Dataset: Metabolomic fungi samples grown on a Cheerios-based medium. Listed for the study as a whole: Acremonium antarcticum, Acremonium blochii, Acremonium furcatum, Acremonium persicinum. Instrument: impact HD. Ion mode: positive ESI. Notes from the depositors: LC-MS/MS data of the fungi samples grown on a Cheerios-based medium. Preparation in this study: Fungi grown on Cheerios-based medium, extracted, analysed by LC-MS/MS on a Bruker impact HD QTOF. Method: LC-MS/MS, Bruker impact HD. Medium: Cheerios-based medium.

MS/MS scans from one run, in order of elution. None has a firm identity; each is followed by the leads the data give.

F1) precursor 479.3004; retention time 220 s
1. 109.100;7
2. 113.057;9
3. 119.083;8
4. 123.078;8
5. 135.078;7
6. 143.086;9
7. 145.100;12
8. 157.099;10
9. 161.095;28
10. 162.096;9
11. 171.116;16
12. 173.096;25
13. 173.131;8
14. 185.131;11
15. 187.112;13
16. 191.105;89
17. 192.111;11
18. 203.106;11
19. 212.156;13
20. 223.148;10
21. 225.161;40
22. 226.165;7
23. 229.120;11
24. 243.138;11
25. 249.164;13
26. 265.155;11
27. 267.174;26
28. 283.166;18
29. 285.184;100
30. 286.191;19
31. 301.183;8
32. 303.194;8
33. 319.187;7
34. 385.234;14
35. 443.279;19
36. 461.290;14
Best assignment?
C27H43O7+; most likely C27H42O7 as [M+H]+. No structure assigned.

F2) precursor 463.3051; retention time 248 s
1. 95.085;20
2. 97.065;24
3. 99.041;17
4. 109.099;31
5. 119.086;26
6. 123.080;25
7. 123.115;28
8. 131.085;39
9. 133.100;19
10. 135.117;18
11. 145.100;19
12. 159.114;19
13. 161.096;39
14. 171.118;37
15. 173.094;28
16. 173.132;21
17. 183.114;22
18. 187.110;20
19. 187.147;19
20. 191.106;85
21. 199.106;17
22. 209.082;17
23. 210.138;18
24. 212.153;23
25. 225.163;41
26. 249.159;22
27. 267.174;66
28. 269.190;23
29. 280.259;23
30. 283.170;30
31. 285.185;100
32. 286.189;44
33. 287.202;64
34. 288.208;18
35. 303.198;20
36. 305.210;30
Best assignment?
Composition C27H43O6+; not identified further. A better scan would help confirm this.

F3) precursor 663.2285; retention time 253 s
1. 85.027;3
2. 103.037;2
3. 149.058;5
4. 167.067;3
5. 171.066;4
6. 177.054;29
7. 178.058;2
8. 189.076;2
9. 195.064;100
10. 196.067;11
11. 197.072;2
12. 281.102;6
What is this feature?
Best ion formula, uncertain: C32H39O15+.

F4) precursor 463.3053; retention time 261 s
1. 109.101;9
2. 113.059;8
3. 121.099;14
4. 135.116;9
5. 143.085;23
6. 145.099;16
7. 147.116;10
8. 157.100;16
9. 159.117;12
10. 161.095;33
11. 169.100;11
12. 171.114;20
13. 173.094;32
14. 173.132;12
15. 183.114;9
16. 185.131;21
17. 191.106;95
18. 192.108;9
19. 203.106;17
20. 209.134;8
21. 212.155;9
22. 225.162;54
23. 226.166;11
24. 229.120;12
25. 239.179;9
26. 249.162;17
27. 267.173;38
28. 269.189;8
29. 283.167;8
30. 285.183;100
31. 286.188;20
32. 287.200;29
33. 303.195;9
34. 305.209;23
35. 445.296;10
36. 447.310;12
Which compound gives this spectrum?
C27H43O6+; most likely C27H42O6 as [M+H]+. No structure assigned.

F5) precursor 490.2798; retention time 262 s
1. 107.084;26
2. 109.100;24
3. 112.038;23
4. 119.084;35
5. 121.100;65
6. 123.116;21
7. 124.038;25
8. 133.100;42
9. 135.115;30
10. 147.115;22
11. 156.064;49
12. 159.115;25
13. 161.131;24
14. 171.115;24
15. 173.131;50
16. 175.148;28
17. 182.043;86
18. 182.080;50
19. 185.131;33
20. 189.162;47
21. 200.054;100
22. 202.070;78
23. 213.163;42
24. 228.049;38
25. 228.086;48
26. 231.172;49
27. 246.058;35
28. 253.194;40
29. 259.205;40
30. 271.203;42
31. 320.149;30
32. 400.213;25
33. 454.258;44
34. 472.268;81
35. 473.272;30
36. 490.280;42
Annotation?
Neutral losses: H2O to 472.268, 2 H2O to 454.258. Best ion formula, uncertain: C27H40NO7+.

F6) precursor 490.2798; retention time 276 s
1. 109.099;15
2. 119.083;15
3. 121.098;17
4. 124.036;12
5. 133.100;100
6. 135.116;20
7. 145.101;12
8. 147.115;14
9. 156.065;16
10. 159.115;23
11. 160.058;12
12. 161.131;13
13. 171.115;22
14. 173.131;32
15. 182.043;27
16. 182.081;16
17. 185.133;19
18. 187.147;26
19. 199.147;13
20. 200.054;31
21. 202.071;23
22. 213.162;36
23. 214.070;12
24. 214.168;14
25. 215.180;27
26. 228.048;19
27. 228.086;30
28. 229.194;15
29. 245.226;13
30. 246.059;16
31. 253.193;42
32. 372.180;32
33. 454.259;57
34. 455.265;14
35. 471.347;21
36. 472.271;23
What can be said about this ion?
Best ion formula, uncertain: C27H40NO7+.

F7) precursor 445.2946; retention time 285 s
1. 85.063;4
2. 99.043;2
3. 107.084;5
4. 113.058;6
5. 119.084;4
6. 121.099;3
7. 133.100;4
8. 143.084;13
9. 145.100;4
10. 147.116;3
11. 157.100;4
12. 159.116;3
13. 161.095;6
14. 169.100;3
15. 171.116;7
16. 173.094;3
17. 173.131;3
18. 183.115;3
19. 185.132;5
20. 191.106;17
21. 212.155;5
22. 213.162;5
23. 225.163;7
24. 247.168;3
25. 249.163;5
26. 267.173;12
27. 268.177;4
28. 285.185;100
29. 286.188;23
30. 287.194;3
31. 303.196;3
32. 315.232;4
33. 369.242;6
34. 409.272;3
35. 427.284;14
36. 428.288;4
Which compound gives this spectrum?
Neutral losses: H2O to 427.284. C27H41O5+; most likely C27H40O5 as [M+H]+. No structure assigned.

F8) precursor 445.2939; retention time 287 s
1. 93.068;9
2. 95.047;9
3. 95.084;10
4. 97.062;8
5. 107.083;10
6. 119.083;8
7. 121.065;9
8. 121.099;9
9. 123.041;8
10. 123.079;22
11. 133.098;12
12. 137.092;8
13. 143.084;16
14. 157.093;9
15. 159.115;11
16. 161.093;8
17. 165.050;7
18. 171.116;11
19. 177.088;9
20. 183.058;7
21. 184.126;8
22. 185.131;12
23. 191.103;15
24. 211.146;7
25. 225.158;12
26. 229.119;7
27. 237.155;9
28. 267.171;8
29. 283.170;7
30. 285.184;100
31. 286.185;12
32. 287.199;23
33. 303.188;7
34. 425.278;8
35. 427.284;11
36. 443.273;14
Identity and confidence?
C27H41O5+; most likely C27H40O5 as [M+H]+. No structure assigned. Likely class: Steroids and steroid derivatives.

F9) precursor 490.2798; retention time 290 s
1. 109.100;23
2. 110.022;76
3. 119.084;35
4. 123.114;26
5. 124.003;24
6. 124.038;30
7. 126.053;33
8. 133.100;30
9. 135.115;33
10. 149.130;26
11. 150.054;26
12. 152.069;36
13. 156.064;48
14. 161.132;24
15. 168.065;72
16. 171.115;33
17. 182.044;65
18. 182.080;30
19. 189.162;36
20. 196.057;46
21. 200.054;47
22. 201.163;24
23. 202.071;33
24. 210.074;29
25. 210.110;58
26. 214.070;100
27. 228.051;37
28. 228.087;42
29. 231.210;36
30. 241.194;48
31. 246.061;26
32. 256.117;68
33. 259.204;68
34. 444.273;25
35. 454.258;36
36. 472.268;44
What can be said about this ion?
Neutral losses: H2O to 472.268, 2 H2O to 454.258, CH2O2 to 444.273. C27H40NO7+; most likely C27H39NO7 as [M+H]+. No structure assigned.

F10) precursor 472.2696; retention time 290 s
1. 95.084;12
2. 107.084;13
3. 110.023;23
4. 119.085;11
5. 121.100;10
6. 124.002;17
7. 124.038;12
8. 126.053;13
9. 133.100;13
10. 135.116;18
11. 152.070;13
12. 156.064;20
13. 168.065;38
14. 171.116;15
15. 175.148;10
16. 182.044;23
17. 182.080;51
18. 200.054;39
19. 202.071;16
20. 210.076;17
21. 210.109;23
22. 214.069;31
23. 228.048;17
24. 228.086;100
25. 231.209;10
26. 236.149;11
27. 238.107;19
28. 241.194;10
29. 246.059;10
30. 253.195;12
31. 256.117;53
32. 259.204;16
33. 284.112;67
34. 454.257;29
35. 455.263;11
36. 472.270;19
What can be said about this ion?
Neutral losses: H2O to 454.257. Best ion formula, uncertain: C27H38NO6+. This ion alone may not settle the call.

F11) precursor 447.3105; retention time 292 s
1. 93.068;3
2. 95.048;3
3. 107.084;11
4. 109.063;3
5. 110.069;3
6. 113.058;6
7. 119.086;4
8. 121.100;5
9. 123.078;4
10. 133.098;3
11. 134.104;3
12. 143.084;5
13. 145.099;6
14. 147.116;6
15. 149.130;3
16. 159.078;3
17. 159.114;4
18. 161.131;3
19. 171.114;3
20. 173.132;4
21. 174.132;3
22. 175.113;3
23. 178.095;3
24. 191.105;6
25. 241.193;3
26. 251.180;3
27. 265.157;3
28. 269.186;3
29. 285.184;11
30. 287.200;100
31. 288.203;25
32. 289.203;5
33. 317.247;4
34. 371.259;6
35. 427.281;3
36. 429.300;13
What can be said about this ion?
C27H43O5+; most likely C27H42O5 as [M+H]+. No structure assigned.

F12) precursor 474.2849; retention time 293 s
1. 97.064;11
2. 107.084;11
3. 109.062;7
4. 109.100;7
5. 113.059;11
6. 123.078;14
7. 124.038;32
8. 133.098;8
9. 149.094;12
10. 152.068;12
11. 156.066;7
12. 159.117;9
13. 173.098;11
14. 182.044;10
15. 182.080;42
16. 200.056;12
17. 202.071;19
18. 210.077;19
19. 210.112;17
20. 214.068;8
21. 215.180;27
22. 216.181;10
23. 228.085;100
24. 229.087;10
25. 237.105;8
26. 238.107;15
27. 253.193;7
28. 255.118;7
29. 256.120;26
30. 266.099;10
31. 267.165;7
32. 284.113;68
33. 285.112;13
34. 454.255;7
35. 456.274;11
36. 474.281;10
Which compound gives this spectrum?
Fragments with one fitting formula: 109.100 C8H13+. Ranked ion formulas (unconfirmed): C22H45NNaO6S+ (100% of fragment height).

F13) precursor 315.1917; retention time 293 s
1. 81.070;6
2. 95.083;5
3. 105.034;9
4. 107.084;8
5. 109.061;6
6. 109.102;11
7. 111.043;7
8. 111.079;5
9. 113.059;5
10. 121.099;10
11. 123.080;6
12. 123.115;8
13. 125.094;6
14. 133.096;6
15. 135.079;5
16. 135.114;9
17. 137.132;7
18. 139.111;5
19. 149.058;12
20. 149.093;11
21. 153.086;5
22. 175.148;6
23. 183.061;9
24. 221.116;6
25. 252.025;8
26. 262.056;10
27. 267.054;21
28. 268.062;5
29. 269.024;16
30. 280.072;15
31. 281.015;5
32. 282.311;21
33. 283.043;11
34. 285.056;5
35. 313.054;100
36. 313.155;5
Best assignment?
Composition C18H28NaO3+; not identified further. This ion alone may not settle the call. Some main peaks are unassigned, so the spectrum may be mixed.

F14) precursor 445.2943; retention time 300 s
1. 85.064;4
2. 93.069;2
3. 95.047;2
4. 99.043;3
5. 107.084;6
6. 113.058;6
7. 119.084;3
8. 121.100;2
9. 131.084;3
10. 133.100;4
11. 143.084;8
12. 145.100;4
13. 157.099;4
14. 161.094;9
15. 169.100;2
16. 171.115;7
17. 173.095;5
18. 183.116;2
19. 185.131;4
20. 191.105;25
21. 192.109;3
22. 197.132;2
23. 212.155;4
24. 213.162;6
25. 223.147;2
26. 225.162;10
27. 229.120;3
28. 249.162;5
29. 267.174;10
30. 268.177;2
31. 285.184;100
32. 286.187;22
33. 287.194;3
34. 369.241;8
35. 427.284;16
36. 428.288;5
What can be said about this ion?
C27H41O5+; most likely C27H40O5 as [M+H]+. No structure assigned.

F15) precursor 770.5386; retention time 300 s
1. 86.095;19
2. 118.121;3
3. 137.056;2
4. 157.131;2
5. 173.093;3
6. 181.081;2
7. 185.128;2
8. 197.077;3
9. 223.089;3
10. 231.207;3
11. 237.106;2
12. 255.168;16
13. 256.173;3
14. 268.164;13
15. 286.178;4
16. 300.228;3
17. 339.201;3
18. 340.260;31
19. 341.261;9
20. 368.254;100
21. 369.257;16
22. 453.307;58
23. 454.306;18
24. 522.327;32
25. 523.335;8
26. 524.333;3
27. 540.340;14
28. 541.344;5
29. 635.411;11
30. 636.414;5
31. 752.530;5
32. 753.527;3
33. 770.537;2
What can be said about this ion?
[M+H]+ of C38H71N7O9; a weak lead is CCCCCCCC(=O)NCC(=O)NC(C)C(=O)NC(CC(C)C)C(=O)NC(C)(C)C(=O)NC(CO)C(=O)NC(C(=O)NC(CO)CC(C)C)C(C)CC or something close to it.
Ranked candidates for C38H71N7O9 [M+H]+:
  CCCCCCCC(=O)NCC(=O)NC(C)C(=O)NC(CC(C)C)C(=O)NC(C)(C)C(=O)NC(CO)C(=O)NC(C(=O)NC(CO)CC(C)C)C(C)CC, p=23%
  other, p=77%

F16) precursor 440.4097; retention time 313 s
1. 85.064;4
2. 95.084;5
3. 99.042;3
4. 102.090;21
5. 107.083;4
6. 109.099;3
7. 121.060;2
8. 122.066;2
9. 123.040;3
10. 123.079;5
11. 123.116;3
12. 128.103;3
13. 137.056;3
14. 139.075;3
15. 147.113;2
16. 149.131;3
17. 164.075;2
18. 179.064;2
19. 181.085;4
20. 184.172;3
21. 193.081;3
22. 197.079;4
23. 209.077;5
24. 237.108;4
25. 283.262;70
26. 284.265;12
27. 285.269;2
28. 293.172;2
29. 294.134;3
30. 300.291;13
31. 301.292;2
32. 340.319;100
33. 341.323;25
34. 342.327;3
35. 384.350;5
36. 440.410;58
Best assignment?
Ranked ion formulas (unconfirmed): C27H54NO3+ (53% of fragment height). If right, neutral C27H53NO3, [M+H]+.
